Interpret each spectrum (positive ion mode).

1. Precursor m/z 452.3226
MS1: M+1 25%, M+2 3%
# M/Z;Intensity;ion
57.071;11.4;C4H9+ (*CCCC)
71.086;4.3;C5H11+
80.949;5.3;
87.045;4.1;C4H7O2+
89.060;100.0;C4H9O2+
97.007;10.3;
101.097;6.0;C6H13O+ (*CCOCCCC)
107.071;15.2;C4H11O3+
111.045;4.1;C6H7O2+
128.058;3.5;
133.086;52.4;C6H13O3+
145.123;77.8;C8H17O2+ (*CCOCCOCCCC)
149.118;13.9;C7H17O3+
151.097;3.9;
155.071;65.1;C8H11O3+
157.086;15.5;C8H13O3+
161.995;4.0;
163.133;85.3;C8H19O3+ (*OCCOCCOCCCC)
173.082;9.4;C8H13O4+
177.112;8.7;C8H17O4+
199.097;4.2;C10H15O4+
217.108;20.3;C10H17O5+
223.170;4.8;C14H23O2+
239.149;28.9;C10H23O6+
248.882;4.6;
255.160;19.3;
261.134;16.1;
273.170;7.6;
309.670;4.6;
317.196;29.2;
349.685;4.5;
Identity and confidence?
Likely Bis[2-(2-butoxyethoxy)ethyl] hexandioate, CCCCOCCOCCOC(=O)CCCCC(=O)OCCOCCOCCCC (C22H42O8, [M+NH4]+). Observed at 11.5 min. CE 27.5.
Ranked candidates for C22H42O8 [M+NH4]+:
72% Bis[2-(2-butoxyethoxy)ethyl] hexandioate, CCCCOCCOCCOC(=O)CCCCC(=O)OCCOCCOCCCC
28% something else

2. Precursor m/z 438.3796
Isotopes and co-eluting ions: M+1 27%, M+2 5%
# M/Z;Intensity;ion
57.071;4.9;C4H9+
66.013;44.2;
68.075;3.5;
71.086;4.4;C5H11+
80.949;15.5;
89.060;78.3;
90.977;19.8;
97.006;7.7;
97.009;6.8;
98.919;10.9;
107.071;9.2;C4H11O3+
107.967;10.5;
109.102;3.8;
128.954;8.3;
133.086;100.0;
149.118;13.9;C7H17O3+
151.097;9.0;C6H15O4+
152.143;3.5;
158.964;7.8;
177.112;14.6;
195.124;7.4;C8H19O5+
216.922;7.3;
239.149;67.0;C10H23O6+ (loss of C13H29N)
356.659;4.6;
Annotation?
Ion C23H52NO6+, likely [M+NH4]+ of C23H48O6; structure open. Observed at 11.5 min. CE 27.5.
Ranked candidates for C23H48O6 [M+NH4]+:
20% 2-[2-[2-[2-(2-tridecoxyethoxy)ethoxy]ethoxy]ethoxy]ethanol, CCCCCCCCCCCCCOCCOCCOCCOCCOCCO
8% CCCCCCCCCCCC(C)OCCOCCOCCOCCOCCO (in silico)
72% something else

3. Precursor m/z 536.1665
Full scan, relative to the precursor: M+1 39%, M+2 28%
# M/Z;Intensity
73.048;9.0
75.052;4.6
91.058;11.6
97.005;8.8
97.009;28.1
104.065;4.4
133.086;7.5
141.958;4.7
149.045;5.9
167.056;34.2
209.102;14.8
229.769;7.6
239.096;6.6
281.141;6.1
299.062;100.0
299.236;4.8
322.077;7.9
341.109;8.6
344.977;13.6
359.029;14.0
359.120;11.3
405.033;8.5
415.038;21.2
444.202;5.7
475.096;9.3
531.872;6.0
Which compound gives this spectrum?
Likely siloxane background ion. Observed at 11.6 min. CE 27.5.

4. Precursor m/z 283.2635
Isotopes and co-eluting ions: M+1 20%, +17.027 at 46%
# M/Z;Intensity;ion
57.071;24.2;C4H9+
59.050;6.7;C3H7O+
65.895;34.2;
65.897;40.5;
67.055;15.2;C5H7+
69.071;22.9;C5H9+
71.050;8.8;C4H7O+
71.086;10.1;C5H11+
81.071;42.5;C6H9+
83.086;28.2;C6H11+
85.066;7.7;C5H9O+ (loss of C13H26O)
85.102;11.4;C6H13+ (loss of C12H22O2)
89.060;32.2;
95.086;49.0;C7H11+ (loss of C11H24O2)
97.008;21.6;
97.102;20.4;C7H13+ (loss of C11H22O2)
99.081;6.2;C6H11O+ (loss of C12H24O)
107.086;12.6;C8H11+ (loss of C10H24O2)
109.102;37.2;C8H13+ (loss of C10H22O2)
111.117;8.9;C8H15+ (loss of C10H20O2)
114.962;21.0;
121.102;15.4;C9H13+ (loss of C9H22O2)
123.117;17.7;C9H15+ (loss of C9H20O2)
133.086;15.1;
135.117;35.3;C10H15+ (loss of C8H20O2)
147.003;11.5;
147.998;14.7;
149.133;19.5;C11H17+ (loss of C7H18O2)
163.148;7.2;
164.921;33.5;
165.164;8.0;C12H21+ (loss of C6H14O2)
171.024;20.6;
191.179;7.1;
247.243;12.6;C18H31+ (loss of 2 H2O)
265.253;15.2;C18H33O+ (loss of H2O)
283.264;100.0;precursor
What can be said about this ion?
Ion C18H35O2+, likely [M+H]+ of C18H34O2; structure open. Observed at 11.6 min. CE 27.5.

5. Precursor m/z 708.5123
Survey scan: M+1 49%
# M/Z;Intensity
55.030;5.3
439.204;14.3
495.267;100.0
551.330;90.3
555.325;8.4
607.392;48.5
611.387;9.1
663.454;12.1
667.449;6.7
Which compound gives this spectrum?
Formula candidates: C44H71NO4P+ (score 0.37, explains 73%). By mass alone: 55.030 C2H3N2+. Observed at 11.6 min. CE 27.5.

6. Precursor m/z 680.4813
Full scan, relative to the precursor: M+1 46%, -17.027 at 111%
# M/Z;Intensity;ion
55.030;4.1;
57.071;2.0;
97.007;7.3;
439.205;11.4;C26H32O4P+
495.267;100.0;C30H40O4P+ (loss of C12H27N)
551.330;82.1;C34H48O4P+ (loss of C8H19N)
555.325;10.8;
607.392;38.6;C38H56O4P+ (loss of C4H11N)
611.388;9.1;
663.456;7.9;C42H64O4P+ (loss of NH3)
667.453;5.3;
Best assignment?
[M+NH4]+ of C42H63O4P; best candidate, uncertain: Tris(2,4-di-tert-butylphenyl)phosphate, CC(C)(C)c1ccc(OP(=O)(Oc2ccc(C(C)(C)C)cc2C(C)(C)C)Oc2ccc(C(C)(C)C)cc2C(C)(C)C)c(C(C)(C)C)c1. Observed at 11.6 min. CE 27.5.
Ranked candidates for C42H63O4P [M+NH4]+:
64% Tris(2,4-di-tert-butylphenyl)phosphate, CC(C)(C)c1ccc(OP(=O)(Oc2ccc(C(C)(C)C)cc2C(C)(C)C)Oc2ccc(C(C)(C)C)cc2C(C)(C)C)c(C(C)(C)C)c1
36% something else

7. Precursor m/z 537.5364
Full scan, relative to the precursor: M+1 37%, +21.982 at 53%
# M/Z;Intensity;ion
281.296;29.4;C18H37N2+
282.280;100.0;C18H36NO+
299.306;29.9;C18H39N2O+
What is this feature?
[M+H]+ of C34H68N2O2; probably N-[2-(hexadecanoylamino)ethyl]hexadecanamide, CCCCCCCCCCCCCCCC(=O)NCCNC(=O)CCCCCCCCCCCCCCC or a near isomer. Observed at 11.6 min. CE 27.5.
Ranked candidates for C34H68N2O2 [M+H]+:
73% N-[2-(hexadecanoylamino)ethyl]hexadecanamide, CCCCCCCCCCCCCCCC(=O)NCCNC(=O)CCCCCCCCCCCCCCC
4% 2-hexyl-N-[2-(2-hexyldecanoylamino)ethyl]decanamide, CCCCCCCCC(CCCCCC)C(=O)NCCNC(=O)C(CCCCCC)CCCCCCCC
23% something else

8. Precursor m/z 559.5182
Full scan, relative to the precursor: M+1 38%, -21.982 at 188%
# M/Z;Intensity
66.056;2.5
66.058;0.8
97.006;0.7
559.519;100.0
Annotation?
Composition C34H68N2NaO2+; not identified further. This ion alone may not settle the call. Observed at 11.6 min. CE 27.5.

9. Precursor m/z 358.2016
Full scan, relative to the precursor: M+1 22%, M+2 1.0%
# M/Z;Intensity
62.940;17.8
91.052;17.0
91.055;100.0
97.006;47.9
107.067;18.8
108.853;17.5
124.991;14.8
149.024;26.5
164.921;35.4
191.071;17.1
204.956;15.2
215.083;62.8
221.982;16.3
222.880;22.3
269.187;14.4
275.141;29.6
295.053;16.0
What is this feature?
Ion formula probably C21H28NO4+. The call may need more than this one scan. Much of the strong signal is not assigned to this ion. Observed at 11.6 min. CE 27.5.

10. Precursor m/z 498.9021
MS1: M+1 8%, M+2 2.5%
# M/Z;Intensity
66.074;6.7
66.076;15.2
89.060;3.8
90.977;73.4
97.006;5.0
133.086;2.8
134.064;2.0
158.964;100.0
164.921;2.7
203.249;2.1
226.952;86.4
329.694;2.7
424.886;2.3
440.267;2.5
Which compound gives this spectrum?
Probably not a sample metabolite as such: salt cluster ion, C7H3O10F6Na6+. Observed at 11.6 min. CE 27.5.

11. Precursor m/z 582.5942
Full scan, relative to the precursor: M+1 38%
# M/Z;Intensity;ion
97.007;2.8;
242.926;2.1;
281.296;48.5;C18H37N2+
282.280;100.0;C18H36NO+
299.306;73.7;C18H39N2O+
537.536;11.4;C34H69N2O2+ (loss of C2H7N)
Annotation?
Tentatively N-[2-(hexadecanoylamino)ethyl]octadecanamide, CCCCCCCCCCCCCCCCCC(=O)NCCNC(=O)CCCCCCCCCCCCCCC or a related isomer (C36H72N2O2, [M+NH4]+). Observed at 11.6 min. CE 27.5.
Ranked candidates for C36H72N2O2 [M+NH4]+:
65% N-[2-(hexadecanoylamino)ethyl]octadecanamide, CCCCCCCCCCCCCCCCCC(=O)NCCNC(=O)CCCCCCCCCCCCCCC
35% something else

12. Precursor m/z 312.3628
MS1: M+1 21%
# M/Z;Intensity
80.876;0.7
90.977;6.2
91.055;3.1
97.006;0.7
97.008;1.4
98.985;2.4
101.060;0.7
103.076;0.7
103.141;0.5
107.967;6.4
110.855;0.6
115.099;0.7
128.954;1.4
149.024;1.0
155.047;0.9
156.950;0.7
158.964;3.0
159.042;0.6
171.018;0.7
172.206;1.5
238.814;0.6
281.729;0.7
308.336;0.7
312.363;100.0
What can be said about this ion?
By mass alone: 172.206 C11H26N+, 103.076 C5H11O2+, 101.060 C5H9O2+, 91.055 C7H7+. Possible markers: 91.055 (benzyl or tropylium). Observed at 11.6 min. CE 27.5.

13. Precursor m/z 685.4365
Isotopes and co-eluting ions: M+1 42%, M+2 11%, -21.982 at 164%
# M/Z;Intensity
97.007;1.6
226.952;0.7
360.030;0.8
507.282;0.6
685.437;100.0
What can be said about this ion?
Composition C42H63NaO4P+; not identified further. This ion alone may not settle the call. Observed at 11.6 min. CE 27.5.

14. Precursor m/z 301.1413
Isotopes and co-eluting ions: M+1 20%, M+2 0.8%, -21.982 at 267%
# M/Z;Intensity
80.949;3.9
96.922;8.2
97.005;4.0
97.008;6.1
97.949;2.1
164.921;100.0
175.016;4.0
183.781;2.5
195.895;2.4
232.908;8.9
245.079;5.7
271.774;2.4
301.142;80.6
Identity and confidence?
Composition C16H22NaO4+; not identified further. This ion alone may not settle the call. Much of the strong signal is not assigned to this ion. Observed at 11.6 min. CE 27.5.

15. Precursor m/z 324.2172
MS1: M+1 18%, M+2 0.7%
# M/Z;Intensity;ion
57.071;24.8;C4H9+
58.937;8.4;
59.050;10.6;C3H7O+
62.982;7.9;
80.948;13.8;
87.045;14.9;C4H7O2+
89.060;14.4;
97.008;40.0;
101.060;35.3;C5H9O2+
101.097;23.3;C6H13O+
104.972;8.2;
115.076;12.6;C6H11O2+
145.123;14.3;C8H17O2+ (loss of C10H13NO2)
149.024;100.0;C8H5O3+ (loss of C10H25NO)
191.071;18.1;
209.081;25.1;C11H13O4+ (loss of C7H17N)
268.942;8.8;
275.981;9.3;
What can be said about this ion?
Ion formula probably C18H30NO4+. Observed at 11.6 min. CE 27.5.
Ranked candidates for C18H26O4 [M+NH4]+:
7% 4-O-heptyl 1-O-propyl benzene-1,4-dicarboxylate, CCCCCCCOC(=O)c1ccc(C(=O)OCCC)cc1
4% CCCOC(=O)c1ccccc1C(=O)OC(C(C)C)C(C)C
89% something else

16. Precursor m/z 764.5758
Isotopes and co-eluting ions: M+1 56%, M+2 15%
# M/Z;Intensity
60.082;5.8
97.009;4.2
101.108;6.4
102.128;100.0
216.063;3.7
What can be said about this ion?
By mass alone: 102.128 C6H16N+, 101.108 C5H13N2+, 60.082 C3H10N+. Observed at 11.6 min. CE 27.5.

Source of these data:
Sample origin: Homo sapiens
MS platform: Thermo Q Exactive Orbitrap
Preparation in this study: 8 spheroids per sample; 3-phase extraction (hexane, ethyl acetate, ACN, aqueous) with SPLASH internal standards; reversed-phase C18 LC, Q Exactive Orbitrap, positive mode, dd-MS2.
Sample metadata: treatment: adipogenic differentiation cocktail; method: hexane phase; reversed phase C18; positive mode; strain: TERT-hWA; time: day 12; extract: hexane phase; material: Adipocyte spheroids
Dataset: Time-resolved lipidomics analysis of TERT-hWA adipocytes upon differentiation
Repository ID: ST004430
